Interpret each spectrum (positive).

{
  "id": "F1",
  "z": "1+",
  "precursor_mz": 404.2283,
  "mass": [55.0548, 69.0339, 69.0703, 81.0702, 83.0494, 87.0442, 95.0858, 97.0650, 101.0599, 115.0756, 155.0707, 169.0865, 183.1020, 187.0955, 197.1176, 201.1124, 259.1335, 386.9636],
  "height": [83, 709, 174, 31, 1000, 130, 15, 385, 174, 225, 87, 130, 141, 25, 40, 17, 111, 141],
  "label": ["C4H7+", "C4H5O+", "C5H9+", "", "C5H7O+", "C4H7O2+", "", "C6H9O+", "C5H9O2+", "C6H11O2+", "C8H11O3+", "C9H13O3+", "C10H15O3+", "", "C11H17O3+", "", "C16H19O3+ (C3H15NO5 lost)", ""]
}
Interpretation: Likely formula C19H30O8 ([M+NH4]+, ion C19H34NO8+). Estimated probability 0.81. Retention 3.8 min.

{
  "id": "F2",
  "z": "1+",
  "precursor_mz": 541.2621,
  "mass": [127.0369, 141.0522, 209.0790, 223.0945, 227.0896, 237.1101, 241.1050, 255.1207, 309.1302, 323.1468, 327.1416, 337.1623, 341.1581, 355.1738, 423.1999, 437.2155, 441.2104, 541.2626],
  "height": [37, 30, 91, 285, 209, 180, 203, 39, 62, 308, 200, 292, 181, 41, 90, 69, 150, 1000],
  "label": ["C4H8NaO3+", "C5H10NaO3+", "C9H14NaO4+", "C10H16NaO4+", "C9H16NaO5+", "C11H18NaO4+", "C10H18NaO5+", "C11H20NaO5+", "C14H22NaO6+", "C15H24NaO6+", "C14H24NaO7+", "C16H26NaO6+", "", "", "", "", "", "precursor"]
}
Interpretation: Likely formula C25H42O11 ([M+Na]+, ion C25H42NaO11+). Estimated probability 0.87. Retention 3.8 min.

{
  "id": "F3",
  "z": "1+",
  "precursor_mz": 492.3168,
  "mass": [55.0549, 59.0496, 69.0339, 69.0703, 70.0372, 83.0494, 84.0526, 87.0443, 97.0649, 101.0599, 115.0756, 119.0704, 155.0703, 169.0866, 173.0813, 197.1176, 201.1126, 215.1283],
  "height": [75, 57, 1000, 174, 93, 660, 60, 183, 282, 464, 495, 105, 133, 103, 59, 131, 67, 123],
  "label": ["C4H7+", "C3H7O+", "C4H5O+", "C5H9+", "", "C5H7O+", "", "C4H7O2+", "C6H9O+", "C5H9O2+", "C6H11O2+", "C5H11O3+", "C8H11O3+", "C9H13O3+", "C8H13O4+", "C11H17O3+", "C10H17O4+", "C11H19O4+"]
}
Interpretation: Best ion formula, uncertain: C24H46NO9+. This scan alone may not settle the call. Estimated probability 0.57. Retention 3.8 min.

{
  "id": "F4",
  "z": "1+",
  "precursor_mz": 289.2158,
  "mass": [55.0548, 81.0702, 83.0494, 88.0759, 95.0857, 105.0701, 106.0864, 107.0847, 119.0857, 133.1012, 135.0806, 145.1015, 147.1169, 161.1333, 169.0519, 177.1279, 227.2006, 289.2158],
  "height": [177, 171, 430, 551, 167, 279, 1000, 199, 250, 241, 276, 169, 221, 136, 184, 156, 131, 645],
  "label": ["C4H7+", "C6H9+", "C5H7O+", "", "C7H11+ (C12H18O2 lost)", "C8H9+ (C11H20O2 lost)", "", "C8H11+ (C11H18O2 lost)", "C9H11+ (C10H18O2 lost)", "C10H13+ (C9H16O2 lost)", "C9H11O+ (C10H18O lost)", "C11H13+ (C8H16O2 lost)", "C11H15+ (C8H14O2 lost)", "C12H17+ (C7H12O2 lost)", "", "C12H17O+ (C7H12O lost)", "", "precursor"]
}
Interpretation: Ion formula C19H29O2+; adduct and structure open. Estimated probability 1.00. Retention 3.8 min.

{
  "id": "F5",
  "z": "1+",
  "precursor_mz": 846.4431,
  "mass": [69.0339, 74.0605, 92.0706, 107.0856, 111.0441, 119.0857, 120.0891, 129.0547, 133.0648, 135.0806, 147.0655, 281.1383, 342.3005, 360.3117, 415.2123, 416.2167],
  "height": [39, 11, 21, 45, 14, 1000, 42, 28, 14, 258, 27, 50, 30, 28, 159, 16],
  "label": ["", "", "", "C8H11+", "", "C9H11+", "", "", "", "C9H11O+", "", "C15H21O5+", "", "", "C24H31O6+", ""]
}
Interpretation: Best ion formula, uncertain: C48H64NO12+. Another ion of the same compound would help confirm this. Estimated probability 0.68. Retention 3.9 min.

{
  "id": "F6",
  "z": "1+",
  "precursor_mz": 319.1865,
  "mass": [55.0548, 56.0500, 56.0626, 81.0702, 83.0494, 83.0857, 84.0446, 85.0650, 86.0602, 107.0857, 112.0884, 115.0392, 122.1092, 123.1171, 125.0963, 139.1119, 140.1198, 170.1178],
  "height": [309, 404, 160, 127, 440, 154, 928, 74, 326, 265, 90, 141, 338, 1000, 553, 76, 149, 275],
  "label": ["C4H7+", "C3H6N+", "", "C6H9+", "C5H7O+", "C6H11+", "C4H6NO+", "C5H9O+", "C4H8NO+", "C8H11+", "", "C5H7O3+", "", "C9H15+ (C5H12N2O6 lost)", "C8H13O+ (C6H14N2O5 lost)", "C9H15O+ (C5H12N2O5 lost)", "", "C9H16NO2+ (C5H11NO4 lost)"]
}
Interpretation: Likely formula C14H23NO6 ([M+NH4]+, ion C14H27N2O6+). Another ion of the same compound would help confirm this. Estimated probability 0.74. Retention 3.9 min.

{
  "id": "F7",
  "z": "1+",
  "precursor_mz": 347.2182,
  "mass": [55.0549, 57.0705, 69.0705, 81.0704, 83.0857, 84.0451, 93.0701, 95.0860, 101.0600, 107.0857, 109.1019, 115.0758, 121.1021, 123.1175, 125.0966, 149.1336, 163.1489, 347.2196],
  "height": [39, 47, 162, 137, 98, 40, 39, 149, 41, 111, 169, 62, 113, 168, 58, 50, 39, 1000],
  "label": ["C4H7+", "C4H9+", "C5H9+", "C6H9+", "C6H11+", "", "C7H9+", "C7H11+", "C5H9O2+", "C8H11+", "C8H13+", "C6H11O2+", "C9H13+", "C9H15+", "C8H13O+", "C11H17+ (C8H15NaO4 lost)", "C12H19+ (C7H13NaO4 lost)", "precursor"]
}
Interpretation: Likely formula C19H32O4 ([M+Na]+, ion C19H32NaO4+). This scan alone may not settle the call. Estimated probability 0.75. Retention 3.9 min.

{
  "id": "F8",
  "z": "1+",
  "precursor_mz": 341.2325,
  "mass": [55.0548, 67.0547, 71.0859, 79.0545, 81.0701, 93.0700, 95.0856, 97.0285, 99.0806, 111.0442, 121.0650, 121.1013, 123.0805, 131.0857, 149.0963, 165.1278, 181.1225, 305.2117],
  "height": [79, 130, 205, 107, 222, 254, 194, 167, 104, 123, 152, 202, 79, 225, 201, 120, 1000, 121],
  "label": ["C4H7+", "C5H7+", "C5H11+", "C6H7+", "C6H9+", "C7H9+", "C7H11+", "C5H5O2+", "C6H11O+", "C6H7O2+", "C8H9O+", "C9H13+", "C8H11O+", "C10H11+", "C10H13O+ (C9H20O4 lost)", "C11H17O+ (C8H16O4 lost)", "C11H17O2+ (C8H16O3 lost)", "C19H29O3+ (2 H2O lost)"]
}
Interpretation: Likely formula C19H32O5 ([M+H]+, ion C19H33O5+). Estimated probability 0.81. Retention 3.9 min.

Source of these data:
Source given for the study: environmental samples
MS platform: Q Exactive
Preparation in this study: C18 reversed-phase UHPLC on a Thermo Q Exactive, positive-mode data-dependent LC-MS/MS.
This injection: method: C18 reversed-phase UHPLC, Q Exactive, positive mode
Dataset: EMP 500 Metabolomics
Repository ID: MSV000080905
